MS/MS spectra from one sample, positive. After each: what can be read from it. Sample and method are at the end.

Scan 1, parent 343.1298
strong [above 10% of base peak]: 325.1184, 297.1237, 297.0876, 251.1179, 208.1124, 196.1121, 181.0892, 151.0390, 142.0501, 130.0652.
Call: Formula candidates: C18H19N2O5+ 0.50. Neutral losses: C2H6O to 297.0876. By mass alone: 151.0390 C8H7O3+, 142.0501 C6H8NO3+, 130.0652 C9H8N+. Elutes at 939 s.

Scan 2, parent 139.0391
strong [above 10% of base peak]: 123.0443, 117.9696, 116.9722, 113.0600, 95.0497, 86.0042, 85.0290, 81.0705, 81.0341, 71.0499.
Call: Tentative composition C7H7O3+. Some main peaks are unassigned, so the spectrum may be mixed. Elutes at 940 s.

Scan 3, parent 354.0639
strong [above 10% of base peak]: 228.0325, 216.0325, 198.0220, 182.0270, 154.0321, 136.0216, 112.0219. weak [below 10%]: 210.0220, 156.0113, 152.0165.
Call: Formula candidates: C15H16NO7S+ 0.88. The first would be C15H15NO7S as [M+H]+. Under C15H16NO7S+: main product ions: 228.0325 C9H10NO4S+, 216.0325 C8H10NO4S+, 210.0220 C9H8NO3S+, 198.0220 C8H8NO3S+, 182.0270 C8H8NO2S+, 156.0113 C6H6NO2S+, 154.0321 C7H8NOS+, 152.0165 C7H6NOS+, 136.0216 C7H6NS+, 112.0219 C5H6NS+. Elutes at 942 s.

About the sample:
Study organism: Streptomyces
MS platform: Q Exactive
Sample metadata: genotype: wild type; extract: methanol
Data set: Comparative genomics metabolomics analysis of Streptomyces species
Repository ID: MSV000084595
